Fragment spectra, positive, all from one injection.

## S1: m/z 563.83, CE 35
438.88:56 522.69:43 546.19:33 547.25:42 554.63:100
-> Likely inorganic or metal-containing ion. Confidence 0.65. Eluted at 43.5 min.

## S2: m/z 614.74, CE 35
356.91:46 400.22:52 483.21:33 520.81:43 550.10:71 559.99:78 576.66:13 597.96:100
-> Likely inorganic or metal-containing ion. Confidence 0.65. Eluted at 43.9 min.

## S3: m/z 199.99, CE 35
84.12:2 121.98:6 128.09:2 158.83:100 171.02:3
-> Likely inorganic or metal-containing ion. Confidence 0.65. Eluted at 43.9 min.

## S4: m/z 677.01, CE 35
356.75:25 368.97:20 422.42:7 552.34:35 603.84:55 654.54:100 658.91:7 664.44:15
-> Likely inorganic or metal-containing ion. Confidence 0.65. Eluted at 43.9 min.

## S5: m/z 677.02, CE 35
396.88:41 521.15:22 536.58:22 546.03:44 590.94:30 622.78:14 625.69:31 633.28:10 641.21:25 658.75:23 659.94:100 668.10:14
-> Likely inorganic or metal-containing ion. Confidence 0.65. Eluted at 43.8 min.

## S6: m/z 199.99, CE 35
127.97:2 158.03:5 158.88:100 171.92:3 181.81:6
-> Likely inorganic or metal-containing ion. Confidence 0.65. Eluted at 44.4 min.

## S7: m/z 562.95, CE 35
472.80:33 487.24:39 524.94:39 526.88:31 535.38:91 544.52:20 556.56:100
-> Likely inorganic or metal-containing ion. Confidence 0.65. Eluted at 43.9 min.

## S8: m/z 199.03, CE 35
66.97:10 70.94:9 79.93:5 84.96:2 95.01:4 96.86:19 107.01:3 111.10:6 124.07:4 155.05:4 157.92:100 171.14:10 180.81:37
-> Likely inorganic or metal-containing ion. Confidence 0.65. Eluted at 44.3 min.

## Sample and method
Acquired on: LTQ-FT (Thermo Fisher Scientific)
This injection: blank injection
Title: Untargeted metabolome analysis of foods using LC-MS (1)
